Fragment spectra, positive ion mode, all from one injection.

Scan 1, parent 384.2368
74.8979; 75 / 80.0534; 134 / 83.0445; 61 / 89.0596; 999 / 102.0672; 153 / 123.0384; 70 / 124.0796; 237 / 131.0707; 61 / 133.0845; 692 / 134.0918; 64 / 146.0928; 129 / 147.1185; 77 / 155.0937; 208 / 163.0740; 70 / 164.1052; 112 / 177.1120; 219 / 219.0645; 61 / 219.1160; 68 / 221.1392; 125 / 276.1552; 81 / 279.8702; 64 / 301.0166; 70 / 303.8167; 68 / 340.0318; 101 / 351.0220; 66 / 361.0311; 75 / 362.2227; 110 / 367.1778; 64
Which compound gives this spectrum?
Ion C20H34NO6+, likely [M+H]+ of C20H33NO6; structure open. This scan alone may not settle the call. Estimated probability 0.72. tR 193 s.
Peak formulas, by exact mass: 89.0596 C4H9O2+; 131.0707 C6H11O3+; 163.0740 C10H11O2+; 177.1120 C8H17O4+; 221.1392 C10H21O5+

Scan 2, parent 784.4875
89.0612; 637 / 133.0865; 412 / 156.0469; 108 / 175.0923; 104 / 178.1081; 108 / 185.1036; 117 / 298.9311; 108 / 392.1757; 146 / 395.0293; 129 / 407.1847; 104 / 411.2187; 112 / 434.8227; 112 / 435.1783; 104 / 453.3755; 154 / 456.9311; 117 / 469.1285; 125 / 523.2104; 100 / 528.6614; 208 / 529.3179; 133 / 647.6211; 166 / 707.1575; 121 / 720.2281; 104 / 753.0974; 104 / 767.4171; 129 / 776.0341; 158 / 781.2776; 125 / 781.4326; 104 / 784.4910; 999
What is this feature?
Best ion formula, uncertain: C34H74NO18+. This scan alone may not settle the call. tR 193 s.

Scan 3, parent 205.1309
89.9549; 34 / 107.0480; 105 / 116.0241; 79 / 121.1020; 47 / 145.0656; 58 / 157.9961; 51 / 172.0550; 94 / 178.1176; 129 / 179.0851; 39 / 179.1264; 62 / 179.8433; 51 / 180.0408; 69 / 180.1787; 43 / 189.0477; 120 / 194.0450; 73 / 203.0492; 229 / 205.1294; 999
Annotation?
Composition C10H18N2NaO+; not identified further. This scan alone may not settle the call. tR 194 s.

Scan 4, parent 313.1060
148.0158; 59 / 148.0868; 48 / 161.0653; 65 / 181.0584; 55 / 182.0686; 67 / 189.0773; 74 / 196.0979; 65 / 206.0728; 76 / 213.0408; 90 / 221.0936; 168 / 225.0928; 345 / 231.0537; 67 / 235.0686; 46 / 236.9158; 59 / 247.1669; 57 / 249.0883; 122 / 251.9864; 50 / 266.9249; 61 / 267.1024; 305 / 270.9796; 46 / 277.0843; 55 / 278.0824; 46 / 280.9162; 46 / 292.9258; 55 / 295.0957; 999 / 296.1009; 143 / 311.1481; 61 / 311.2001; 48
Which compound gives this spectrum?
Ion C18H17O5+, likely [M+H]+ of C18H16O5; structure open. This scan alone may not settle the call. Estimated probability 0.81. tR 194 s.
Peak formulas, by exact mass: 267.1024 C17H15O3+ loss of CH2O2; 277.0843 C18H13O3+ loss of 2 H2O; 295.0957 C18H15O4+ loss of H2O

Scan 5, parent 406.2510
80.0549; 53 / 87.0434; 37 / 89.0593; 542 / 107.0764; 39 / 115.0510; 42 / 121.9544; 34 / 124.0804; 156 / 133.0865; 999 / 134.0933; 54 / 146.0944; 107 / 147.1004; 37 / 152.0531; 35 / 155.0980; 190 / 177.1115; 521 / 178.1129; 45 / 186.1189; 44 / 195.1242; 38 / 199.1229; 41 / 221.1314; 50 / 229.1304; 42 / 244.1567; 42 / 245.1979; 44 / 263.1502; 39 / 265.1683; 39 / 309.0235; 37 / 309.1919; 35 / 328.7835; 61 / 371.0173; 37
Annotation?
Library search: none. No confident formula. By mass alone: 133.0865 C6H13O3+, 89.0593 C4H9O2+. tR 195 s.

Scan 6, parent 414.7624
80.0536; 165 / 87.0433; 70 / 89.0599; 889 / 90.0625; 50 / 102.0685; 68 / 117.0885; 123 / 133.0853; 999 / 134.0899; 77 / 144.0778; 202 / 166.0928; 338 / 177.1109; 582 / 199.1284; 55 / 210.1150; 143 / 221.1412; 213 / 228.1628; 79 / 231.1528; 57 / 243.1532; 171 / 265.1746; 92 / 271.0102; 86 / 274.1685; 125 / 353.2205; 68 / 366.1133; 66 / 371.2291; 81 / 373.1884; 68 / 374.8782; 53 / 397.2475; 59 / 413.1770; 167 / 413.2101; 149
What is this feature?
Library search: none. No confident formula. By mass alone: 89.0599 C4H9O2+, 87.0433 C4H7O2+. tR 195 s.

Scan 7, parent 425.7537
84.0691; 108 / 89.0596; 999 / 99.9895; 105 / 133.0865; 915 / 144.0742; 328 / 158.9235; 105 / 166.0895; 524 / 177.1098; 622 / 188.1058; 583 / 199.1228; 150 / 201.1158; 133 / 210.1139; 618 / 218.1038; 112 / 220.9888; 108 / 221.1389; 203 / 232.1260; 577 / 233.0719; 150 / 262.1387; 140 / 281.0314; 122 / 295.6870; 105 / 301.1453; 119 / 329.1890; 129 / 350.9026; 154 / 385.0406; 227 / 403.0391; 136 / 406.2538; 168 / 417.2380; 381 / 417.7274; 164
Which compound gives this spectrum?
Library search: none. No confident formula. By mass alone: 133.0865 C6H13O3+, 89.0596 C4H9O2+. tR 195 s.

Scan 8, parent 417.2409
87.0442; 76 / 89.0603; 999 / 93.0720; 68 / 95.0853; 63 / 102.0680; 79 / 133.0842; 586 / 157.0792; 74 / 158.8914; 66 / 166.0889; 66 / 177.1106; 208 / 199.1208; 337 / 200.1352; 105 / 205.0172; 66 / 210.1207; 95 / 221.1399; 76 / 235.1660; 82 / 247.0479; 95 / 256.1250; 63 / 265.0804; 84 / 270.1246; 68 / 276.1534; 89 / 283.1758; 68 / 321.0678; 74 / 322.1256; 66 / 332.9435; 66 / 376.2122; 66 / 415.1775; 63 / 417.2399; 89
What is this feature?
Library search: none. No confident formula. By mass alone: 95.0853 C7H11+, 89.0603 C4H9O2+, 87.0442 C4H7O2+. tR 196 s.

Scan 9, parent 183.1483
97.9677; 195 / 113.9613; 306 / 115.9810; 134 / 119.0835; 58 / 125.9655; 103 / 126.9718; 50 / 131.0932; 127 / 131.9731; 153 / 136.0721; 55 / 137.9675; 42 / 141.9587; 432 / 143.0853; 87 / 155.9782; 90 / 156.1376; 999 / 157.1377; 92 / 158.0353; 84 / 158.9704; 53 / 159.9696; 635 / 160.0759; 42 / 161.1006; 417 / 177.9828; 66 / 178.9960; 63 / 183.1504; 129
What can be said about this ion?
Ion C10H19N2O+, likely [M+H]+ of C10H18N2O; structure open. Much of the strong signal is not assigned to this ion. tR 196 s.

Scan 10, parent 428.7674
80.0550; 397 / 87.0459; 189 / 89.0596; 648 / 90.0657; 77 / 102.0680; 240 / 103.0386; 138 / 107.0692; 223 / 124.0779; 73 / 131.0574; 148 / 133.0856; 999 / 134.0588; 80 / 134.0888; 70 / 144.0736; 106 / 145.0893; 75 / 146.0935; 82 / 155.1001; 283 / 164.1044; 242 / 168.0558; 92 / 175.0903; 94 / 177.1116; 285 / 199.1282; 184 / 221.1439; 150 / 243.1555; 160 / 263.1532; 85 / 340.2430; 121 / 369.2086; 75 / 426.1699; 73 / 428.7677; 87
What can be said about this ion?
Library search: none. No confident formula. By mass alone: 107.0692 C4H11O3+, 103.0386 C4H7O3+, 89.0596 C4H9O2+. tR 197 s.

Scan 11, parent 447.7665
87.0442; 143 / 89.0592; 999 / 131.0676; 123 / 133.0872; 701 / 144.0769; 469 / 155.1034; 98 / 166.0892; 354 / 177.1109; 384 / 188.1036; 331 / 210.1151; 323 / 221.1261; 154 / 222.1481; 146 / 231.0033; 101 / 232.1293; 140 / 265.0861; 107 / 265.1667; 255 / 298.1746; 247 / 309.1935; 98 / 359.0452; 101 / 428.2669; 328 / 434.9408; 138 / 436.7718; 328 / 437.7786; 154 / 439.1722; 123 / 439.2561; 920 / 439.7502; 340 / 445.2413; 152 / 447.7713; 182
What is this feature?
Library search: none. No confident formula. By mass alone: 89.0592 C4H9O2+, 87.0442 C4H7O2+. tR 198 s.

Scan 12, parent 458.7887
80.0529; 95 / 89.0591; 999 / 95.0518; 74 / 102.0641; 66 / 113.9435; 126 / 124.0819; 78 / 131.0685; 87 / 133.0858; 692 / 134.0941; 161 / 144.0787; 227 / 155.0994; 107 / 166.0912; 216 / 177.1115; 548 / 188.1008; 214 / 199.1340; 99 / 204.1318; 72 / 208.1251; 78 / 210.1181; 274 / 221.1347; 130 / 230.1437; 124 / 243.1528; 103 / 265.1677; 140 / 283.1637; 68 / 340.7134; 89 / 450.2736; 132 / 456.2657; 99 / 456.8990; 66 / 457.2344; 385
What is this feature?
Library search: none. No confident formula. By mass alone: 89.0591 C4H9O2+. tR 201 s.

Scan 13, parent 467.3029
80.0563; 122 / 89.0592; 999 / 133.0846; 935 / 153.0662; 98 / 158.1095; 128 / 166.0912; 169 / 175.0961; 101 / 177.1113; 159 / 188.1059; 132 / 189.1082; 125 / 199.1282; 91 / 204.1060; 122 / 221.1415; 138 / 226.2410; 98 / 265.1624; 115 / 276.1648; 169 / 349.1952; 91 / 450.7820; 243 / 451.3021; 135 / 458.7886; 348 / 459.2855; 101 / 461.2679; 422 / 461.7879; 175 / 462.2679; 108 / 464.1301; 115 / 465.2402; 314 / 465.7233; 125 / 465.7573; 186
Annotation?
Best ion formula, uncertain: C26H43O7+. This scan alone may not settle the call. Much of the strong signal is not assigned to this ion. tR 201 s.

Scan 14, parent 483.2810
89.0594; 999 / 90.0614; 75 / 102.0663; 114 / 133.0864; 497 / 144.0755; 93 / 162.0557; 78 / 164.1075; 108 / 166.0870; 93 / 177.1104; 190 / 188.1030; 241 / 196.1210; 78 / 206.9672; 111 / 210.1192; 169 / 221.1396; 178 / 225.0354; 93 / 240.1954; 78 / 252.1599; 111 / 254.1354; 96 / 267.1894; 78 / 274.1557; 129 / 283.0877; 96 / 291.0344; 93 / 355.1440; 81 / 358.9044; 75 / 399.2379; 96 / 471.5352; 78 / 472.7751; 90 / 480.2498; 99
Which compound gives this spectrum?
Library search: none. No confident formula. By mass alone: 166.0870 C9H12NO2+, 164.1075 C10H14NO+, 144.0755 C5H10N3O2+, 133.0864 C6H13O3+, 89.0594 C4H9O2+. tR 202 s.

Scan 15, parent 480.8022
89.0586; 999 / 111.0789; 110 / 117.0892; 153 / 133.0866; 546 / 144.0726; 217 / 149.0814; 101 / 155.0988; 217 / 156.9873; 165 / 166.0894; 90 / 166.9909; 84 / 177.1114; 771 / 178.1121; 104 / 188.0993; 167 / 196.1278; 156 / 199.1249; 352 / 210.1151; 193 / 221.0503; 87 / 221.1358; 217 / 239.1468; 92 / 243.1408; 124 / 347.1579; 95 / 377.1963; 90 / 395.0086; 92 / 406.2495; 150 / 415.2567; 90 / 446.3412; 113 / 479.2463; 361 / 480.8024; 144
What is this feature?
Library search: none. No confident formula. By mass alone: 133.0866 C6H13O3+, 89.0586 C4H9O2+. tR 204 s.

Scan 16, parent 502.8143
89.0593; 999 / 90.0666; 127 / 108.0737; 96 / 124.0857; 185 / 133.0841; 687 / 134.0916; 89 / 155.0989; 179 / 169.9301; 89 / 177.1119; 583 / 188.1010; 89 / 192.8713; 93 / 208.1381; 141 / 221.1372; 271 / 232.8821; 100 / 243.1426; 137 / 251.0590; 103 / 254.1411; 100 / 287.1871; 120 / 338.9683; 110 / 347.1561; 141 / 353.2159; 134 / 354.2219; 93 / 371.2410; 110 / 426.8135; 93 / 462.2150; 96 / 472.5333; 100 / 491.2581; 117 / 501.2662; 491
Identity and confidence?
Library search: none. No confident formula. By mass alone: 89.0593 C4H9O2+. tR 205 s.

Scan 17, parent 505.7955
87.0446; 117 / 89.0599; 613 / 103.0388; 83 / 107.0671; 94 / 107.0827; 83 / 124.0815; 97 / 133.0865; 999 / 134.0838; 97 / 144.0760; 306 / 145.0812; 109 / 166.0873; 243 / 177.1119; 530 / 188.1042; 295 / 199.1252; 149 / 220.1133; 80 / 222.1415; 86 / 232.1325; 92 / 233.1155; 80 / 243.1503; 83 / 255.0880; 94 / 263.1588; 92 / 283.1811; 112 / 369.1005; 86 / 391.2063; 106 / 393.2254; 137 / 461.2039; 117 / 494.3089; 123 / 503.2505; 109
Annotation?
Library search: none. No confident formula. By mass alone: 144.0760 C5H10N3O2+, 133.0865 C6H13O3+, 103.0388 C4H7O3+, 89.0599 C4H9O2+, 87.0446 C4H7O2+. tR 205 s.

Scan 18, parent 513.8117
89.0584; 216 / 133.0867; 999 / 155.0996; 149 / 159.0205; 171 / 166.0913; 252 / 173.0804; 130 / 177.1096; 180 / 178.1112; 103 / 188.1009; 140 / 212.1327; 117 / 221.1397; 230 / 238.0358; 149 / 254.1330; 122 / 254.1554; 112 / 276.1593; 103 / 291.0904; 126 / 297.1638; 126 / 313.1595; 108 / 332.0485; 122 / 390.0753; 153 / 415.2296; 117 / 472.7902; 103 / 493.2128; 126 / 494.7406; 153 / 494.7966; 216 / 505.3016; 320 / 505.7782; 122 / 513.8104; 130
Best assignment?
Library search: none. No confident formula. By mass alone: 133.0867 C6H13O3+. tR 207 s.

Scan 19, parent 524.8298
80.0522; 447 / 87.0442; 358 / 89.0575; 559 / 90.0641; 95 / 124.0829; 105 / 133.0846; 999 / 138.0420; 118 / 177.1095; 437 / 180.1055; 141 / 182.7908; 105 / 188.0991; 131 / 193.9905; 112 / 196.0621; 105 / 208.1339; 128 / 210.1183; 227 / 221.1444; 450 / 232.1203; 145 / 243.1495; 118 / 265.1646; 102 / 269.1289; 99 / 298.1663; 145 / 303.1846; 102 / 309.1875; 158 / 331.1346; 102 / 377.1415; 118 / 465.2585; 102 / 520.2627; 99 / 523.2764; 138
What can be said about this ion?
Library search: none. No confident formula. By mass alone: 87.0442 C4H7O2+. tR 208 s.

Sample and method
Organism or sample type: Homo sapiens
Mass spectrometer: maXis
Study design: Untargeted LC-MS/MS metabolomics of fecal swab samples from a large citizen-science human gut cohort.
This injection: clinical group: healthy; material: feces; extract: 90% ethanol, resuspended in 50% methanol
Title: AmericanGut3K dataset
Keywords: Fecal
